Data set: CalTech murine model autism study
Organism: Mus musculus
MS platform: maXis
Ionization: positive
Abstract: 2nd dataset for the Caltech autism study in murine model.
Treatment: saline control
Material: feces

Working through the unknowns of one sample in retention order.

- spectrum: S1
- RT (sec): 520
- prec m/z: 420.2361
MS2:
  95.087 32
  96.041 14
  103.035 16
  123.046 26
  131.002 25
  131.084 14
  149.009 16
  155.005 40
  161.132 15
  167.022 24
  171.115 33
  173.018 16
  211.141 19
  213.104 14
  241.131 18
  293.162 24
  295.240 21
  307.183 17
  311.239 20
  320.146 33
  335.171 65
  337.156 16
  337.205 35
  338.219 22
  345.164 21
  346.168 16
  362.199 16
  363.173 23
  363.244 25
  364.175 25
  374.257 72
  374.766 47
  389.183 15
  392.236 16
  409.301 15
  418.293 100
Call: Fragments with one fitting formula: 171.115 C13H15+, 161.132 C12H17+.

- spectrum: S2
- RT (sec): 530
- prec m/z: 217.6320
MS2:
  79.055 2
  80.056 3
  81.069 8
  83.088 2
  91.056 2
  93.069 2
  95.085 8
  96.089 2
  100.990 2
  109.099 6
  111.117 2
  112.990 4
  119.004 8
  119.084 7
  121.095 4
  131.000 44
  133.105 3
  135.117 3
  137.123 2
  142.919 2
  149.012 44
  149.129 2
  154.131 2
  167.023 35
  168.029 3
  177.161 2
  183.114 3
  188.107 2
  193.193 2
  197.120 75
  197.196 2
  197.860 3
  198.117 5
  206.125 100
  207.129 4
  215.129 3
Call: No annotation.

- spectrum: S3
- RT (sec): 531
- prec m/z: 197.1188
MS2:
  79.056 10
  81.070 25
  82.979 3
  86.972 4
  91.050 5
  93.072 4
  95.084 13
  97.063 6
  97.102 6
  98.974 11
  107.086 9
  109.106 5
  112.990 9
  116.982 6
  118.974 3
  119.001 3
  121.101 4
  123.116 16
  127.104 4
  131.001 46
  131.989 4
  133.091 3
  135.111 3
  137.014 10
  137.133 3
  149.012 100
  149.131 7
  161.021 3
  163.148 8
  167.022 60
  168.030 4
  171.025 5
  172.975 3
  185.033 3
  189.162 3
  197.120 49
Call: Fragments with one fitting formula: 81.070 C6H9+.

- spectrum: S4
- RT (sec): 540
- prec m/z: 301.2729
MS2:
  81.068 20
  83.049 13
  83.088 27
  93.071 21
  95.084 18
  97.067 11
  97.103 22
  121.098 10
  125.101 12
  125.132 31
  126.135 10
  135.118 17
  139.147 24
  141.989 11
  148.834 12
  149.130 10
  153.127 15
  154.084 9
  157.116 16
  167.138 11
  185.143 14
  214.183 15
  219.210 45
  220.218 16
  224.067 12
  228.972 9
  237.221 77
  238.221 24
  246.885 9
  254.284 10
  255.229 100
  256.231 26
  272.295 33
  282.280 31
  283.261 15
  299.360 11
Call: Composition C18H37O3+; not identified further. Much of the strong signal is not assigned to this ion.

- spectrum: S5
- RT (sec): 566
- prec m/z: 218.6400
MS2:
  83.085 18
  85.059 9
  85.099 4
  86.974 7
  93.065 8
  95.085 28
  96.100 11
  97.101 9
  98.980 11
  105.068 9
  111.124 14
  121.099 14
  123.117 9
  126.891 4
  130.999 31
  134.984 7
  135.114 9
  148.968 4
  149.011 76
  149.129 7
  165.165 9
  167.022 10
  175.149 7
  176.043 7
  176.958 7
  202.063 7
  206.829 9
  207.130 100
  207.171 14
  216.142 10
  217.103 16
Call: Unknown.

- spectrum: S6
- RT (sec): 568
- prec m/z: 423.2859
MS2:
  75.044 3
  85.102 2
  97.064 3
  97.100 3
  98.984 7 (H4O4P+)
  111.118 3
  121.098 3
  137.130 5
  142.002 3
  149.130 5
  154.985 5
  155.010 23 (C3H8O5P+)
  156.017 5
  161.030 5
  165.096 4
  175.147 4
  182.996 3
  183.041 100 (C5H12O5P+)
  184.044 5
  187.024 3
  221.216 3
  230.172 3
  232.123 4
  235.106 3
  249.039 2
  263.246 4
  297.277 4
  298.287 4
  315.257 3
  326.762 3
  363.309 3
  400.814 3
  403.210 3
  413.213 3
  421.266 6
  423.287 17 (C21H44O6P+ precursor)
Call: Best ion formula, uncertain: C21H44O6P+. (p = 0.61).
Possible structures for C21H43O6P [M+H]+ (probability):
CCCCCCCCCCCCCCCC1OCC(COP(=O)(OC)OC)O1 19%
2,3-dihydroxypropyl [(Z)-octadec-9-enyl] hydrogen phosphate, CCCCCCCCC=CCCCCCCCCOP(=O)(O)OCC(O)CO 5%
none of these 76%

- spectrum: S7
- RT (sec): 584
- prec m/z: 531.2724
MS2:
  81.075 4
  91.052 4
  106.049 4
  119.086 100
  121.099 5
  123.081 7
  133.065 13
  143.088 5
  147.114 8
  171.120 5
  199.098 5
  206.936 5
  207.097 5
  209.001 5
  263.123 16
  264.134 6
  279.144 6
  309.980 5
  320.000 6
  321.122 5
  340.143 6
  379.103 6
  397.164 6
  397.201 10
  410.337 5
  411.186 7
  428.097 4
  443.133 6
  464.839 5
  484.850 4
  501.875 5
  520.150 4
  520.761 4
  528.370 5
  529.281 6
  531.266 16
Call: Fragments with one fitting formula: 123.081 C8H11O+, 119.086 C9H11+.

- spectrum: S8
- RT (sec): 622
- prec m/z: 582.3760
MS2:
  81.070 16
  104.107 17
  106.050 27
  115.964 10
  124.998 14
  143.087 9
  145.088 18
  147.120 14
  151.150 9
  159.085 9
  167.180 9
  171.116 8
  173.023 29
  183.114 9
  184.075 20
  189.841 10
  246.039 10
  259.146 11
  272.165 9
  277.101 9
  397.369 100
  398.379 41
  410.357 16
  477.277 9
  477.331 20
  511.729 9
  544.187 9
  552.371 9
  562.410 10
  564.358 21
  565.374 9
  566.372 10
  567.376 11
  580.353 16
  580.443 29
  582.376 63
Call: Best ion formula, uncertain: C28H57NO9P+.

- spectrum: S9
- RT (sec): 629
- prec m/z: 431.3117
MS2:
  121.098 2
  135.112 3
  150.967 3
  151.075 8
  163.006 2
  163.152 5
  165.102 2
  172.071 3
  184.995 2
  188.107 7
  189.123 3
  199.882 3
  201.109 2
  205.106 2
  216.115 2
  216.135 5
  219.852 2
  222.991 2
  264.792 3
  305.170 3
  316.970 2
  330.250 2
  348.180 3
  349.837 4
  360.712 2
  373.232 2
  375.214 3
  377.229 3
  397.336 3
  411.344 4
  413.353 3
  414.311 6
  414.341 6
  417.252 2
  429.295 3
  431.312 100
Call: Best ion formula, uncertain: C25H44NaO4+. This ion alone may not settle the call.

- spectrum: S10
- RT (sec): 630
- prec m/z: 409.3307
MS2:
  85.101 55 (C6H13+)
  99.116 28 (C7H15+)
  113.131 27 (C8H17+)
  127.148 25 (C9H19+)
  135.082 11
  141.165 16
  149.058 10 (C9H9O2+)
  151.074 56 (C9H11O2+)
  155.179 16 (C11H23+)
  159.116 14 (C12H15+)
  163.076 19
  165.090 54 (C10H13O2+)
  177.091 37
  179.104 28
  181.082 12
  191.105 20
  201.130 10
  207.142 9
  209.114 21
  219.138 10 (C14H19O2+)
  223.134 13
  233.151 13
  237.145 10
  247.168 12
  251.160 25
  265.179 30 (C16H25O3+)
  279.195 32 (C17H27O3+)
  289.221 11
  293.211 42 (C18H29O3+)
  307.227 28 (C19H31O3+)
  321.241 16 (C20H33O3+ (loss of C5H12O))
  335.257 20 (C21H35O3+ (loss of C4H10O))
  355.301 10
  373.311 21
  391.321 21
  409.329 100 (C25H45O4+ precursor)
Call: Best ion formula, uncertain: C25H45O4+. This scan alone may not settle the call. (p = 0.82)

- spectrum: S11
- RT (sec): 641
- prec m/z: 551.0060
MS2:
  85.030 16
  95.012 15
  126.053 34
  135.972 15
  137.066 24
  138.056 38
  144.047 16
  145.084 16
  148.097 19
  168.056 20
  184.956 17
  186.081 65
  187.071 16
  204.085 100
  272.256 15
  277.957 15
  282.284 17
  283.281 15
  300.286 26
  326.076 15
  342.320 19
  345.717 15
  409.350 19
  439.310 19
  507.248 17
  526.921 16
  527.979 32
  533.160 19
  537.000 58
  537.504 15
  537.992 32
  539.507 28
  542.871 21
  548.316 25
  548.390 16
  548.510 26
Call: Fragments with one fitting formula: 148.097 C6H14NO3+, 95.012 C5H3O2+.

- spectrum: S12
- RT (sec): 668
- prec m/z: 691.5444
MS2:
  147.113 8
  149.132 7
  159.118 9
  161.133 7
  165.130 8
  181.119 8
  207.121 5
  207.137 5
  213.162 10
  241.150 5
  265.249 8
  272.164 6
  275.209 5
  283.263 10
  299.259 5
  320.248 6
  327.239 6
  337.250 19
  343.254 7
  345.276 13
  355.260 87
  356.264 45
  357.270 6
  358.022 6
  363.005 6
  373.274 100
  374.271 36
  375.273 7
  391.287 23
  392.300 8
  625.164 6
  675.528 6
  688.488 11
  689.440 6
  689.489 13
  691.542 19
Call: Fragments with one fitting formula: 149.132 C11H17+.

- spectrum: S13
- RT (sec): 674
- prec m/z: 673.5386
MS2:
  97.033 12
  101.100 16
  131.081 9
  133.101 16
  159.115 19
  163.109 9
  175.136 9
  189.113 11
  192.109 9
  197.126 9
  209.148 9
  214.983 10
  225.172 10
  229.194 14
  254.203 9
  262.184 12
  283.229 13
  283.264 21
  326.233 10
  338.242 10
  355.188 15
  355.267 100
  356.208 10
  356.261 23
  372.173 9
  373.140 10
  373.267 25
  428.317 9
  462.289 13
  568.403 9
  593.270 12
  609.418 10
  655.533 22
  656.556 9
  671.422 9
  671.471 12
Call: Best ion formula, uncertain: C42H73O6+.

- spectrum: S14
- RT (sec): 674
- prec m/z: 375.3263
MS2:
  85.096 5
  97.101 7 (C7H13+)
  117.066 7
  123.043 88 (C7H7O2+)
  124.044 5
  129.100 10
  164.055 3
  165.091 9 (C10H13O2+)
  171.116 14 (C13H15+)
  187.075 5
  195.124 7
  202.953 4
  240.958 4
  249.186 5
  258.002 7
  265.111 7
  270.055 7
  301.203 8
  320.397 5
  331.269 10
  332.176 7
  333.285 9
  352.212 5
  356.828 7
  363.216 9
  368.156 7
  373.263 6
  375.325 100 (C25H43O2+ precursor)
Call: Best ion formula, uncertain: C25H43O2+. This scan alone may not settle the call. (p = 0.71)

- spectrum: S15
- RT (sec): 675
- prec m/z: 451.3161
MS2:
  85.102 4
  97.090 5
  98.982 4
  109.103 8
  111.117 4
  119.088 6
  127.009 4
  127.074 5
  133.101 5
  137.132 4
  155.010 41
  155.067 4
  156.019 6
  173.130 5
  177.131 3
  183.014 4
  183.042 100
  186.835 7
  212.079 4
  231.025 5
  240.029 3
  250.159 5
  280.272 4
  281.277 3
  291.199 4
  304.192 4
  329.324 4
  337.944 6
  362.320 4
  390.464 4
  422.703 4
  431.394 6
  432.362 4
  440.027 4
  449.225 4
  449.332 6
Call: Fragments with one fitting formula: 133.101 C10H13+. Candidate ion formulas, none certain: C23H48O6P+ 0.12.

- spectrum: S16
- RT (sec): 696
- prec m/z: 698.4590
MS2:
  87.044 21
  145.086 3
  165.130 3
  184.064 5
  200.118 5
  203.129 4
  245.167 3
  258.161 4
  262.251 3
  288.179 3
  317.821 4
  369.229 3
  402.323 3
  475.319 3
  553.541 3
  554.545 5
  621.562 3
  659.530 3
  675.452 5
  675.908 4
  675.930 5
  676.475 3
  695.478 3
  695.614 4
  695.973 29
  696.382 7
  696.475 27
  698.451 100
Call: Fragments with one fitting formula: 145.086 C7H13O3+, 87.044 C4H7O2+.
